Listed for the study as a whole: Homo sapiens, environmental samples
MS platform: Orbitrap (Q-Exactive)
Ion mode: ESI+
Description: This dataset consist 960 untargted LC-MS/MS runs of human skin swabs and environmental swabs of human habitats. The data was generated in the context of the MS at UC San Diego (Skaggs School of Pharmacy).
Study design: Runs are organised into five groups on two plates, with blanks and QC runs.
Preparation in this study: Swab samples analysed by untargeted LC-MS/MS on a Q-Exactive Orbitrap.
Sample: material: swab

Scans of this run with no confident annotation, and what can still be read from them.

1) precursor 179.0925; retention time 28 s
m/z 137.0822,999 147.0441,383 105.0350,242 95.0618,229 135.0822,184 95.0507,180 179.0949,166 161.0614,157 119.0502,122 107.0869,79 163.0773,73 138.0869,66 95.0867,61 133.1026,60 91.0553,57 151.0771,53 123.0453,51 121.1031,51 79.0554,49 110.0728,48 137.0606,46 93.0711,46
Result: Ion formula probably C8H11N4O+. A better scan would help confirm this.

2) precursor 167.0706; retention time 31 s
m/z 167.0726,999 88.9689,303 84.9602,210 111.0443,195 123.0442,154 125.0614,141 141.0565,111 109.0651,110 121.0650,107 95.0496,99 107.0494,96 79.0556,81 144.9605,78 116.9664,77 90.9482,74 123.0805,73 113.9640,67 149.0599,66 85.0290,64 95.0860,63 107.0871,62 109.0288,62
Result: Mass differences fit H2O to 149.0599, C2H2O to 125.0614, CH2O2 to 121.0650, C2H4O2 to 107.0494. By mass alone: 123.0442 C7H7O2+, 121.0650 C8H9O+, 111.0443 C6H7O2+, 109.0651 C7H9O+, 109.0288 C6H5O2+, 107.0494 C7H7O+, 95.0860 C7H11+, 95.0496 C6H7O+, 85.0290 C4H5O2+. Formula: undetermined. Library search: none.

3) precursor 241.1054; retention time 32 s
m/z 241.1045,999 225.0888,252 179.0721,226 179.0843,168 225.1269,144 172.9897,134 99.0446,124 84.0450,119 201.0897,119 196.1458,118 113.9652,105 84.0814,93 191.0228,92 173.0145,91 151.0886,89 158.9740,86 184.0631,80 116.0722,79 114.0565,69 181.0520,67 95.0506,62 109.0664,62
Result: By mass alone: 99.0446 C5H7O2+, 84.0814 C5H10N+, 84.0450 C4H6NO+. Often a marker: 84.0814 (lysine or pipecolate immonium), 84.0450 (glutamate or glutamine fragment); isomers are possible. Formula: undetermined. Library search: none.

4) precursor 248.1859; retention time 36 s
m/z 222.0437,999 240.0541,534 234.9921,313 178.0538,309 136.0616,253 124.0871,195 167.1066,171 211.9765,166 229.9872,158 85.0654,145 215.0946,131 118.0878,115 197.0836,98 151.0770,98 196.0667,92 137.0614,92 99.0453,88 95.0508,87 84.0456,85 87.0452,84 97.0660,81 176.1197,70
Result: Ion formula probably C12H26NO4+. A better scan would help confirm this. Much of the strong signal is not assigned to this ion.

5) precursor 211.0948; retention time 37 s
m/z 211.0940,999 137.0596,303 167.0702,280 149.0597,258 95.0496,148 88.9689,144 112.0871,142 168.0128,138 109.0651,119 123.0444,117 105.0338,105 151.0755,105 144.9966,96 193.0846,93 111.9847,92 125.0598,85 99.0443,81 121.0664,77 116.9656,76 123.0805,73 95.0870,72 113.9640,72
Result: Mass differences fit H2O to 193.0846. By mass alone: 125.0598 C7H9O2+, 123.0444 C7H7O2+, 112.0871 C5H10N3+, 99.0443 C5H7O2+. Formula: undetermined. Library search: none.

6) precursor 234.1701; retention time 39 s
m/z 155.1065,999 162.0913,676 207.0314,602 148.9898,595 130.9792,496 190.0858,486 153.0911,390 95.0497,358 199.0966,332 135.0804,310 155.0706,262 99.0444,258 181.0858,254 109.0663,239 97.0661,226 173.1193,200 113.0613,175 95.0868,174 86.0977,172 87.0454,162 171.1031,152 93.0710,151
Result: C11H24NO4+; most likely C11H20O4 as [M+NH4]+. No structure assigned. Much of the strong signal is not assigned to this ion.

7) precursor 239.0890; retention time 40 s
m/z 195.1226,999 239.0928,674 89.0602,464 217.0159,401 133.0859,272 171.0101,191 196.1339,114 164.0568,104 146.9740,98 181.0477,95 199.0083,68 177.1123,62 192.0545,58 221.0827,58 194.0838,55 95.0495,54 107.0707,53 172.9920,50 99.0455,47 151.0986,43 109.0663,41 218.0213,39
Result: Mass differences fit C2H5NO2 to 164.0568. By mass alone: 164.0568 C6H6N5O+, 133.0859 C6H13O3+, 107.0707 C4H11O3+, 95.0495 C6H7O+, 89.0602 C4H9O2+. Often a marker: 133.0859 (polyethylene glycol unit), 89.0602 (polyethylene glycol unit); isomers are possible. Formula: undetermined. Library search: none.

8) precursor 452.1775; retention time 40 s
m/z 141.0547,999[C7H9O3+] 271.1190,926[C13H19O6+] 97.0288,683[C5H5O2+] 115.0394,636[C5H7O3+] 371.0059,577 268.9736,532 85.0290,530[C4H5O2+] 133.0496,447[C5H9O4+] 109.0289,380[C6H5O2+] 123.0454,321 412.0403,313 272.1250,310 310.9896,283 127.0406,277 139.0408,261 249.9833,253[C6H4NO10+] 226.9674,240[C4H3O11+] 244.9780,217[C4H5O12+] 145.0511,216 87.0452,168 262.9659,116 292.9790,112
Result: Ion formula probably C18H30NO12+.
